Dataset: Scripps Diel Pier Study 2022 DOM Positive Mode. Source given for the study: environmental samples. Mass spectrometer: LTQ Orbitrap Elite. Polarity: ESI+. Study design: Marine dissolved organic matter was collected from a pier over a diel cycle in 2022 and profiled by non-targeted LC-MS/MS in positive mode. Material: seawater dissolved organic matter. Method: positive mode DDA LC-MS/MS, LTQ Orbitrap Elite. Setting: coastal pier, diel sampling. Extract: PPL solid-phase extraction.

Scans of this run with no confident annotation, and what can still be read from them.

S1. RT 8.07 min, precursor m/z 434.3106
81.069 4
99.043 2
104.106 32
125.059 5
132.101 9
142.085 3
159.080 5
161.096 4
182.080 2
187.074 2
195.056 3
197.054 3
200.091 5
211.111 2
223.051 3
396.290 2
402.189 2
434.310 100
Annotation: Candidate ion formulas, none certain: C22H44NO7+, score 0.71. Assuming C22H44NO7+: fragment formulas: 211.111 C15H15O+, 200.091 C9H14NO4+, 187.074 C12H11O2+, 182.080 C9H12NO3+, 161.096 C11H13O+, 159.080 C11H11O+, 125.059 C7H9O2+, 99.043 C5H7O2+, 81.069 C6H9+.

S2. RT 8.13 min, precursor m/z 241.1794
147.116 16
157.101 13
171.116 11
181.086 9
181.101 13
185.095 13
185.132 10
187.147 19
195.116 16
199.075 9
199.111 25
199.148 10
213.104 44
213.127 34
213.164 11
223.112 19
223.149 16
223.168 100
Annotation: Composition C14H25O3+; not identified further.

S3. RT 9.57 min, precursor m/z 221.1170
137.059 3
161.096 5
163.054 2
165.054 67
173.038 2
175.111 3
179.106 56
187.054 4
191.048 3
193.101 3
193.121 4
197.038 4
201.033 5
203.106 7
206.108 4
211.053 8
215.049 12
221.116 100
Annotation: C13H17O3+; most likely C13H16O3 as [M+H]+. No structure assigned.
Fragment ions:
137.059 = C8H9O2+
161.096 = C11H13O+
165.054 = C9H9O3+
175.111 = C12H15O+
179.106 = C11H15O2+
193.121 = C12H17O2+
203.106 = C13H15O2+
221.116 = C13H17O3+ (precursor)

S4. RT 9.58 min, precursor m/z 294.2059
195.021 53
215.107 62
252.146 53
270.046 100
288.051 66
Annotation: Composition C17H28NO3+; not identified further.

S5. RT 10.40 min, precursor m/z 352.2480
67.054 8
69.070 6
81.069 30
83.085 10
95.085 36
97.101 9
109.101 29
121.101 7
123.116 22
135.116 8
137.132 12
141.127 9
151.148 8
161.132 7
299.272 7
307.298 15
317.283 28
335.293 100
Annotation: Composition C20H34NO4+; not identified further. This scan alone may not settle the call.

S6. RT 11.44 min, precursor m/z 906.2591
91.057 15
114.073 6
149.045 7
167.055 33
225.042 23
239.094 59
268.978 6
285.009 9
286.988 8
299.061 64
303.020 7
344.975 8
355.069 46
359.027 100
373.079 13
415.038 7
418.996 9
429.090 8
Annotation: Reads as siloxane background ion.

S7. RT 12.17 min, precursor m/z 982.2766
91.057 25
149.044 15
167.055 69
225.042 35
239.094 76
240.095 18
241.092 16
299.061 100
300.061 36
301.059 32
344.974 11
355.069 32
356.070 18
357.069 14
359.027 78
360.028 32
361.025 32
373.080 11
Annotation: Reads as siloxane background ion.

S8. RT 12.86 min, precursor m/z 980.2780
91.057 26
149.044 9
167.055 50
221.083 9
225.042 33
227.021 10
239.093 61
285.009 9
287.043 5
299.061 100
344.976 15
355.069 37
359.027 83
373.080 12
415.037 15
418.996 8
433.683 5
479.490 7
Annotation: Reads as siloxane background ion.

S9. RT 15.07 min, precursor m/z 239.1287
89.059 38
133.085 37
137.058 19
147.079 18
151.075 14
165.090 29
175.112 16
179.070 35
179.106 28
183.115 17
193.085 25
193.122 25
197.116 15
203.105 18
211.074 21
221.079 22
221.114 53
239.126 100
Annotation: Precursor loses C2H4O2 to 179.106, CH2O2 + H2O to 175.112. Small ions: 151.075 C9H11O2+, 147.079 C10H11O+, 133.085 C6H13O3+, 89.059 C4H9O2+. Commonly read as 133.085 (polyethylene glycol unit), 89.059 (polyethylene glycol unit), though other structures fit.
